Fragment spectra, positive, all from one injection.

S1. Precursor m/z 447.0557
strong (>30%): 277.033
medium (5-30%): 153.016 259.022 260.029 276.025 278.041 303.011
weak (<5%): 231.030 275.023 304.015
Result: Tentative composition C20H15O12+. Another ion of the same compound would help confirm this. It comes off at 154 s.

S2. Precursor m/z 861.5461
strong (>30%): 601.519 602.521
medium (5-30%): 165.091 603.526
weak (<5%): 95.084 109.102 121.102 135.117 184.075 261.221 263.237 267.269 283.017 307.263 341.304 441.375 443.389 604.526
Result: C45H82O13P+; most likely C45H81O13P as [M+H]+. No structure assigned. It comes off at 579 s.

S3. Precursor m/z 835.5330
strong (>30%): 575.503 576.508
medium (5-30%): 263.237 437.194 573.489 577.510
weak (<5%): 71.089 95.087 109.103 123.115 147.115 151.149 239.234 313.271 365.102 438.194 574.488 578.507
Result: A weak lead: PI 34:2, C43H79O13P, [M+H]+. It comes off at 374 s.

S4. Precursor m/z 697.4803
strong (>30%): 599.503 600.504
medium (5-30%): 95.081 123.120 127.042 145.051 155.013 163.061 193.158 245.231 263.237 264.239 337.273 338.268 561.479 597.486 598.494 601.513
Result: Precursor loses H3PO4 to 599.503. A weak lead: PA 36:4, C39H69O8P, [M+H]+. It comes off at 444 s.

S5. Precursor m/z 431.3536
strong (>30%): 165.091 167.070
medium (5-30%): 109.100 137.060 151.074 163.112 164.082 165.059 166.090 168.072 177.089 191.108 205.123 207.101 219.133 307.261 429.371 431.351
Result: Ranked ion formulas (unconfirmed): C28H47O3+, score 0.21. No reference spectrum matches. It comes off at 580 s.

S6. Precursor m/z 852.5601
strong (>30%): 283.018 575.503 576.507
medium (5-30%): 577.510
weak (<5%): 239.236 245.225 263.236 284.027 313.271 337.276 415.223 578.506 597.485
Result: Tentative composition C43H83NO13P+. It comes off at 478 s.

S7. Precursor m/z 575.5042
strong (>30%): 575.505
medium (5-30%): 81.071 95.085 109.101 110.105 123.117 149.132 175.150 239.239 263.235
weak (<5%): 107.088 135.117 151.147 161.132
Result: Tentative composition C37H67O4+. It comes off at 457 s.

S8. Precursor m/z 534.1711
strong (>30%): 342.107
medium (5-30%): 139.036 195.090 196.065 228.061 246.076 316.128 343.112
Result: Ranked ion formulas (unconfirmed): C20H34NNaO12P+, score 0.26. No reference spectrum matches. It comes off at 178 s.

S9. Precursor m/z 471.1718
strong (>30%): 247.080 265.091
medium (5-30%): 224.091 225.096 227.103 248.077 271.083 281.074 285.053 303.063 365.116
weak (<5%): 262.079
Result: C18H24N8NaO6+; most likely C9H12N4O3 as [2M+Na]+. No structure assigned. Another ion of the same compound would help confirm this. It comes off at 107 s.

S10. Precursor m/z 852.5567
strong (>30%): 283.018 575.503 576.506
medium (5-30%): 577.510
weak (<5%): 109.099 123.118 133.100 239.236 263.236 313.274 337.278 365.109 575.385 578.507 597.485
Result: Tentative composition C43H83NO13P+. It comes off at 443 s.

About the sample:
Source given for the study: food metagenome
Instrument: maXis
Sample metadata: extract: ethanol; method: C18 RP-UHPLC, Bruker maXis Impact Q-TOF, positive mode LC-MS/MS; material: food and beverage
Data set: Global Foodomics dataset 3500
Tags: food
